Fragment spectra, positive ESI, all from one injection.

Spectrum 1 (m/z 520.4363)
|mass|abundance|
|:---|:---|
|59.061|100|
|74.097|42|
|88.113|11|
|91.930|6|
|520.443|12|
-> Small ions: 88.113 C5H14N+, 74.097 C4H12N+, 59.061 C2H7N2+. Eluted at 10.1 min.

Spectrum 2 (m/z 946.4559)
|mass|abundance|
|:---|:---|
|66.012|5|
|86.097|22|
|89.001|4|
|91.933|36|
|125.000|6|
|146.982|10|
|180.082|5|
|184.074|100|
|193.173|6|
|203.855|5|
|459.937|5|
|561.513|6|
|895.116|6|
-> Tentatively CCCCCCCCCCCCCCCCCC(=O)OCC(COP(=O)([O-])OCC[N+](C)(C)C)OC(=O)CCCCCCCC(Br)C(Br)CCCCCCCC or a related isomer (C44H86Br2NO8P, [M+H]+). (p = 0.65). Eluted at 11.5 min.
Peak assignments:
m/z 86.097 C5H12N+
m/z 125.000 C2H6O4P+
m/z 146.982 C5H8Br+
m/z 180.082 C13H10N+
m/z 184.074 C5H15NO4P+
Structure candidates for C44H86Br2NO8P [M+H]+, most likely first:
CCCCCCCCCCCCCCCCCC(=O)OCC(COP(=O)([O-])OCC[N+](C)(C)C)OC(=O)CCCCCCCC(Br)C(Br)CCCCCCCC: 0.65
other: 0.35

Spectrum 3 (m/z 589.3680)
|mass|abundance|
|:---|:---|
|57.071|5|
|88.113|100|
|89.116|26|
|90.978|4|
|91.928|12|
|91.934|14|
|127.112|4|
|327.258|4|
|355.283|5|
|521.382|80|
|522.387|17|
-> Small ions: 88.113 C5H14N+, 57.071 C4H9+. Eluted at 10.7 min.

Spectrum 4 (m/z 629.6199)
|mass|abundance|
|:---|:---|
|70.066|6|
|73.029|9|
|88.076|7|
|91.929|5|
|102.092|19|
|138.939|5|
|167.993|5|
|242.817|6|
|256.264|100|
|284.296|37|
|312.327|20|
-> Small ions: 88.076 C4H10NO+, 73.029 C3H5O2+, 70.066 C4H8N+. Tentative formulas, best first: C38H81N2O4+ (score 0.29, explains 75%). Eluted at 9.0 min.

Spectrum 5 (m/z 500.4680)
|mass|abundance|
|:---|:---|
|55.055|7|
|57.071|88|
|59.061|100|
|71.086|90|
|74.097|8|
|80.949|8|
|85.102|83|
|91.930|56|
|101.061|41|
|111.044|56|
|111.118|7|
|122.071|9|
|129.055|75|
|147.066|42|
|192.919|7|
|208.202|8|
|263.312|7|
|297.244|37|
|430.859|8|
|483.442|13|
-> Ion C30H62NO4+, likely [M+NH4]+ of C30H58O4; structure open. (p = 0.91). Eluted at 9.8 min.
Peak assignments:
m/z 55.055 C4H7+
m/z 57.071 C4H9+
m/z 71.086 C5H11+
m/z 85.102 C6H13+
m/z 101.061 C5H9O2+
m/z 111.044 C6H7O2+
m/z 111.118 C8H15+
m/z 129.055 C6H9O3+
m/z 147.066 C6H11O4+
m/z 483.442 C30H59O4+
Structure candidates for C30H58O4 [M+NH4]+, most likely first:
bis(10-methylundecyl) hexanedioate, CC(C)CCCCCCCCCOC(=O)CCCCC(=O)OCCCCCCCCCC(C)C: 0.13
didodecyl hexanedioate, CCCCCCCCCCCCOC(=O)CCCCC(=O)OCCCCCCCCCCCC: 0.10
bis(2-butyloctyl) hexanedioate, CCCCCCC(CCCC)COC(=O)CCCCC(=O)OCC(CCCC)CCCCCC: 0.04
bis(2-ethyldecyl) hexanedioate, CCCCCCCCC(CC)COC(=O)CCCCC(=O)OCC(CC)CCCCCCCC: 0.03
other: 0.70

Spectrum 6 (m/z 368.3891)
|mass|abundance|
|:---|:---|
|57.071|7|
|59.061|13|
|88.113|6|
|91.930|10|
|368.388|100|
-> Tentative composition C24H50NO+. Eluted at 9.6 min.

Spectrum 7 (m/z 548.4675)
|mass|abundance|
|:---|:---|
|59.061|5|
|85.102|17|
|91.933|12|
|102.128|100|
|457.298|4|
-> Small ions: 102.128 C6H16N+, 85.102 C6H13+, 59.061 C2H7N2+. Tentative formulas, best first: C34H62NO4+ (score 0.49, explains 50%). Eluted at 8.9 min.

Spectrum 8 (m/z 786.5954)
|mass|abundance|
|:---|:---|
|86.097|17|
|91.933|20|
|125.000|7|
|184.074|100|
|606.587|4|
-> Composition C44H85NO8P+; not identified further. This scan alone may not settle the call. (p = 0.92). Eluted at 8.8 min.
Peak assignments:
m/z 86.097 C5H12N+
m/z 125.000 C2H6O4P+
m/z 184.074 C5H15NO4P+
m/z 606.587 C39H76NO3+

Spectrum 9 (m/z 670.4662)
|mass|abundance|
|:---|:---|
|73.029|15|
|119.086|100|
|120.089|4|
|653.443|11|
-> Neutral losses: NH3 to 653.443. Tentative formulas, best first: C40H64NO7+ (score 0.63, explains 76%); C35H64N3O9+ (score 0.16, explains 83%). Under C40H64NO7+: assigned ions: 653.443 C40H61O7+, 119.086 C9H11+, 73.029 C3H5O2+. Eluted at 9.5 min.

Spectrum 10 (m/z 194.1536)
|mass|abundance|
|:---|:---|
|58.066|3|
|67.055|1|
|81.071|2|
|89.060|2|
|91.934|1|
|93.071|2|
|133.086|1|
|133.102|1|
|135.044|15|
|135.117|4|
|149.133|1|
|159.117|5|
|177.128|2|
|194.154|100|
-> Ion C12H20NO+, likely [M+H]+ of C12H19NO; structure open. (p = 0.73). Eluted at 12.0 min.
Peak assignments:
m/z 58.066 C3H8N+
m/z 67.055 C5H7+
m/z 81.071 C6H9+
m/z 93.071 C7H9+
m/z 133.102 C10H13+
m/z 135.117 C10H15+
m/z 149.133 C11H17+
m/z 159.117 C12H15+
m/z 177.128 C12H17O+
m/z 194.154 C12H20NO+ (precursor)

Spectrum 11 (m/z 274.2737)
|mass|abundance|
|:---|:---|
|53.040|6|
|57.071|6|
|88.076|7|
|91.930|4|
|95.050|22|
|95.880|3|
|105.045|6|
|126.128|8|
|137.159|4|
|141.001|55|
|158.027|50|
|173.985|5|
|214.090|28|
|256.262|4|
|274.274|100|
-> Composition C16H36NO2+; not identified further. Some main peaks are unassigned, so the spectrum may be mixed. Eluted at 8.4 min.

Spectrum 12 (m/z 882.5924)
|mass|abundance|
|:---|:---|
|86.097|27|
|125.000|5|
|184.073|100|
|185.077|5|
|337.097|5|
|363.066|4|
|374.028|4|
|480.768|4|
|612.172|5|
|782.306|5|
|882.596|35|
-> Ion C52H85NO8P+, likely [M+H]+ of C52H84NO8P; structure open. This scan alone may not settle the call. (p = 0.74). Eluted at 10.5 min.
Peak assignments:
m/z 86.097 C5H12N+
m/z 125.000 C2H6O4P+
m/z 184.073 C5H15NO4P+
m/z 882.596 C52H85NO8P+ (precursor)

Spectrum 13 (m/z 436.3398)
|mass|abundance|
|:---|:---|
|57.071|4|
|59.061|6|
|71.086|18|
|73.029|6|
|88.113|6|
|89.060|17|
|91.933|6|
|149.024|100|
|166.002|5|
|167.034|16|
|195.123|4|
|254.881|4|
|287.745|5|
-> Ion C26H46NO4+, likely [M+NH4]+ of C26H42O4; structure open. (p = 0.83). Eluted at 11.5 min.
Peak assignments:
m/z 57.071 C4H9+
m/z 71.086 C5H11+
m/z 73.029 C3H5O2+
m/z 149.024 C8H5O3+
m/z 167.034 C8H7O4+

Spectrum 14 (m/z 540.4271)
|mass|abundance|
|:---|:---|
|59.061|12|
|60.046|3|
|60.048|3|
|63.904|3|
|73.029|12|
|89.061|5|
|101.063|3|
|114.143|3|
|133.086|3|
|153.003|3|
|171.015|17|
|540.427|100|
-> Small ions: 89.061 C4H9O2+, 73.029 C3H5O2+, 60.046 C2H6NO+, 59.061 C2H7N2+. Eluted at 10.4 min.

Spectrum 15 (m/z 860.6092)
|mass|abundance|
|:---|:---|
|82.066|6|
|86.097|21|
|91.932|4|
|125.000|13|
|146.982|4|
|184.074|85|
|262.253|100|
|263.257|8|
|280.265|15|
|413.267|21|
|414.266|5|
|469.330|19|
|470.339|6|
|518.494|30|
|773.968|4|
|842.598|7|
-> Small ions: 86.097 C5H12N+, 82.066 C5H8N+. Eluted at 10.5 min.

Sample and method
Species: Homo sapiens
MS platform: Q-Exactive
Study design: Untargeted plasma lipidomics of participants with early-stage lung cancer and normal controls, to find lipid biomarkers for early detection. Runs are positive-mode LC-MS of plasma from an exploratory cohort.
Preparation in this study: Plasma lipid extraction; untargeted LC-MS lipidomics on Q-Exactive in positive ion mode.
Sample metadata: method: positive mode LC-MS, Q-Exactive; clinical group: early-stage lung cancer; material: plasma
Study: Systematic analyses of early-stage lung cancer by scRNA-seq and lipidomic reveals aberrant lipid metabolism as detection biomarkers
